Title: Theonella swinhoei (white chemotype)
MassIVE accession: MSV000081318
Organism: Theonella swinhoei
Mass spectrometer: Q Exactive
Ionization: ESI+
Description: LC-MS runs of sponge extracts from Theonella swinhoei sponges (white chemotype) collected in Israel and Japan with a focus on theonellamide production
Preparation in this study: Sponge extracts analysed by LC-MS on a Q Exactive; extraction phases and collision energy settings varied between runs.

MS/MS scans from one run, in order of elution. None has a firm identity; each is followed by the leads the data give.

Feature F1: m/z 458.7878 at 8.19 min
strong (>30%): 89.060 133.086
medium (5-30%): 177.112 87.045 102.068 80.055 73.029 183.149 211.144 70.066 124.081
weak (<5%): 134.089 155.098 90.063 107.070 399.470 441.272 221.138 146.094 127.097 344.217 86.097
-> By mass alone: 89.060 C4H9O2+, 87.045 C4H7O2+, 73.029 C3H5O2+, 70.066 C4H8N+. Possible markers: 89.060 (polyethylene glycol unit).

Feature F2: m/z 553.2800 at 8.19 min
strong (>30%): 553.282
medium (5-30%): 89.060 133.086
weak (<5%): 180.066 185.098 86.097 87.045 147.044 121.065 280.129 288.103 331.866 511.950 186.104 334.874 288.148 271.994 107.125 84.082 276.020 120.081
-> By mass alone: 121.065 C8H9O+, 120.081 C8H10N+, 89.060 C4H9O2+, 87.045 C4H7O2+, 86.097 C5H12N+, 84.082 C5H10N+. Possible markers: 89.060 (polyethylene glycol unit), 86.097 (leucine or isoleucine immonium).

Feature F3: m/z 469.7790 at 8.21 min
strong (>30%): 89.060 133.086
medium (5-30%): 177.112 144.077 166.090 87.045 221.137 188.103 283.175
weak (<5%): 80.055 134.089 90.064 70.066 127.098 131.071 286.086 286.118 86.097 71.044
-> By mass alone: 144.077 C5H10N3O2+, 89.060 C4H9O2+, 87.045 C4H7O2+. Possible markers: 89.060 (polyethylene glycol unit).

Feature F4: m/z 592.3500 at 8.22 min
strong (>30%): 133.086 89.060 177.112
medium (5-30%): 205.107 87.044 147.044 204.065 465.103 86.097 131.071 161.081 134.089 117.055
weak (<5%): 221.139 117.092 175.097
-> By mass alone: 161.081 C7H13O4+, 131.071 C6H11O3+, 117.055 C5H9O3+, 89.060 C4H9O2+, 87.044 C4H7O2+, 86.097 C5H12N+. Possible markers: 89.060 (polyethylene glycol unit).

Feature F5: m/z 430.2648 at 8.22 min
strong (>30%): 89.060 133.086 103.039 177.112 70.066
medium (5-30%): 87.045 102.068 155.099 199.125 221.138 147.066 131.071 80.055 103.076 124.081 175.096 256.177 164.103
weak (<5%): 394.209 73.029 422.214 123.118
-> By mass alone: 147.066 C6H11O4+, 131.071 C6H11O3+, 103.076 C5H11O2+, 103.039 C4H7O3+, 89.060 C4H9O2+, 87.045 C4H7O2+, 70.066 C4H8N+. Possible markers: 89.060 (polyethylene glycol unit), 70.066 (proline immonium).

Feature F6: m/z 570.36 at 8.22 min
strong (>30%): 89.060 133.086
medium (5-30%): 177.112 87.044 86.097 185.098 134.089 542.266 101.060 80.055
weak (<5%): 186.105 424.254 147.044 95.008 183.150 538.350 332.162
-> By mass alone: 101.060 C5H9O2+, 89.060 C4H9O2+, 87.044 C4H7O2+, 86.097 C5H12N+. Possible markers: 89.060 (polyethylene glycol unit).

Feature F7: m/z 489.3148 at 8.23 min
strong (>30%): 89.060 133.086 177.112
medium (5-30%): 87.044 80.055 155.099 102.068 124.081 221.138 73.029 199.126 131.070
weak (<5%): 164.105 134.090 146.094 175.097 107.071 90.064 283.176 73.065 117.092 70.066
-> By mass alone: 89.060 C4H9O2+, 87.044 C4H7O2+, 73.029 C3H5O2+. Possible markers: 89.060 (polyethylene glycol unit).

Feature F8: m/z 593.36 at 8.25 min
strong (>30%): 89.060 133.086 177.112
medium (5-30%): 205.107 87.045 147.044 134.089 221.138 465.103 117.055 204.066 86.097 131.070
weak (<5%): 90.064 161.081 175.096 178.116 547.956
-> By mass alone: 117.055 C5H9O3+, 89.060 C4H9O2+, 87.045 C4H7O2+, 86.097 C5H12N+. Possible markers: 89.060 (polyethylene glycol unit).

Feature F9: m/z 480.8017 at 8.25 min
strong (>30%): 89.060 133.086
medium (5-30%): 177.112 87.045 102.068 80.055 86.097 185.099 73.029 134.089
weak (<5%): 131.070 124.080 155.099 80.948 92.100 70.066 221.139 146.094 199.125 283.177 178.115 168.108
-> By mass alone: 89.060 C4H9O2+, 87.045 C4H7O2+, 86.097 C5H12N+, 73.029 C3H5O2+. Possible markers: 89.060 (polyethylene glycol unit).

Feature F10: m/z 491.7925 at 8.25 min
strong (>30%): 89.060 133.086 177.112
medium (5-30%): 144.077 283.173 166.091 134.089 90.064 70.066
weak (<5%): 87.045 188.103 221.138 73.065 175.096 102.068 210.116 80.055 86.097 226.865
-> By mass alone: 144.077 C5H10N3O2+, 89.060 C4H9O2+, 70.066 C4H8N+. Possible markers: 89.060 (polyethylene glycol unit).

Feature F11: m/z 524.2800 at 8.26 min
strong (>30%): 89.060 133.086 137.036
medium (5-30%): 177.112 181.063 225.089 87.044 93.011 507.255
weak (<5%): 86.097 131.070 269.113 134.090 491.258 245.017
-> By mass alone: 89.060 C4H9O2+, 87.044 C4H7O2+. Possible markers: 89.060 (polyethylene glycol unit).

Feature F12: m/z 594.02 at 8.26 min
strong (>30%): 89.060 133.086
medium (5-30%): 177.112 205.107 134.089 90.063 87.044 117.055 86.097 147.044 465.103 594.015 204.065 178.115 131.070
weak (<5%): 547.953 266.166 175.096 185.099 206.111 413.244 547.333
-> By mass alone: 117.055 C5H9O3+, 89.060 C4H9O2+, 87.044 C4H7O2+, 86.097 C5H12N+. Possible markers: 89.060 (polyethylene glycol unit).

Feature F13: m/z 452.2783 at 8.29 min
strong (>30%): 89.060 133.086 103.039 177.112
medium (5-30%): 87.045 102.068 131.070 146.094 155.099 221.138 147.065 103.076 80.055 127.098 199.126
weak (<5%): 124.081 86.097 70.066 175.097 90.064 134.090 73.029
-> By mass alone: 127.098 C5H11N4+, 103.076 C5H11O2+, 103.039 C4H7O3+, 89.060 C4H9O2+, 87.045 C4H7O2+. Possible markers: 89.060 (polyethylene glycol unit).

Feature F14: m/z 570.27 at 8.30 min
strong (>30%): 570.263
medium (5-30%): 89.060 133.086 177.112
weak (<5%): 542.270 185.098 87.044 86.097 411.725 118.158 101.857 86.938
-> By mass alone: 133.086 C6H13O3+, 89.060 C4H9O2+, 87.044 C4H7O2+, 86.097 C5H12N+. Possible markers: 133.086 (polyethylene glycol unit), 89.060 (polyethylene glycol unit).

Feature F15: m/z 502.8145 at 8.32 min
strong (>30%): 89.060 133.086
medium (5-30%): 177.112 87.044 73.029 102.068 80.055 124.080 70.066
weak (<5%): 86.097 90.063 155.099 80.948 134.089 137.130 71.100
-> By mass alone: 89.060 C4H9O2+, 87.044 C4H7O2+, 73.029 C3H5O2+, 70.066 C4H8N+. Possible markers: 89.060 (polyethylene glycol unit).

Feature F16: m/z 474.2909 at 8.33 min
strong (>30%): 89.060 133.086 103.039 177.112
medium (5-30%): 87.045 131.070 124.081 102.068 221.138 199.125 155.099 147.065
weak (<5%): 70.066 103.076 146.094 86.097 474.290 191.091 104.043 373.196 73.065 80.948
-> By mass alone: 103.039 C4H7O3+, 89.060 C4H9O2+, 87.045 C4H7O2+. Possible markers: 89.060 (polyethylene glycol unit).

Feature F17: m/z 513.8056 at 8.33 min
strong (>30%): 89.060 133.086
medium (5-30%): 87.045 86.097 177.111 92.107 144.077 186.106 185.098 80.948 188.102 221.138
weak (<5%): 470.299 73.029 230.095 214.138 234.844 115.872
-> By mass alone: 144.077 C5H10N3O2+, 89.060 C4H9O2+, 87.045 C4H7O2+, 86.097 C5H12N+. Possible markers: 89.060 (polyethylene glycol unit), 86.097 (leucine or isoleucine immonium).

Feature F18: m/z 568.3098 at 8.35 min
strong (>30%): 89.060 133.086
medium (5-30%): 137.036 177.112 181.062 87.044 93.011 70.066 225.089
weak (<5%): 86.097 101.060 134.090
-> By mass alone: 89.060 C4H9O2+, 87.044 C4H7O2+, 70.066 C4H8N+. Possible markers: 89.060 (polyethylene glycol unit).

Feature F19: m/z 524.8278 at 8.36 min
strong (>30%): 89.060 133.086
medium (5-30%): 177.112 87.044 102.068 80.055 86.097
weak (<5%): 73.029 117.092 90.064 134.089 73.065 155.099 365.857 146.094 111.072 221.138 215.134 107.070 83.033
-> By mass alone: 89.060 C4H9O2+, 87.044 C4H7O2+, 86.097 C5H12N+. Possible markers: 89.060 (polyethylene glycol unit).

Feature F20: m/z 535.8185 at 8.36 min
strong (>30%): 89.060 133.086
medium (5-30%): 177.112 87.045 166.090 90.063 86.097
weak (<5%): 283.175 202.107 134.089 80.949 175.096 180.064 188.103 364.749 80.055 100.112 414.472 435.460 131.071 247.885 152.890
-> By mass alone: 89.060 C4H9O2+, 87.045 C4H7O2+, 86.097 C5H12N+. Possible markers: 89.060 (polyethylene glycol unit).

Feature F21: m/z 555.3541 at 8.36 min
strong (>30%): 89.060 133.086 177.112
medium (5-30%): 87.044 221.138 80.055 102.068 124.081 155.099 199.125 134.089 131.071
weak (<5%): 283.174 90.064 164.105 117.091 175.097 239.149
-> By mass alone: 131.071 C6H11O3+, 89.060 C4H9O2+, 87.044 C4H7O2+. Possible markers: 89.060 (polyethylene glycol unit).

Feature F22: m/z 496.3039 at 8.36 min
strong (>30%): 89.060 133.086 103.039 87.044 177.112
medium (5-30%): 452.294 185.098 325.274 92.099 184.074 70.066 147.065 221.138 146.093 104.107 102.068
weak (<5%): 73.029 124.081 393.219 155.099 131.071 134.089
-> By mass alone: 104.107 C5H14NO+, 103.039 C4H7O3+, 89.060 C4H9O2+, 87.044 C4H7O2+, 70.066 C4H8N+. Possible markers: 89.060 (polyethylene glycol unit).
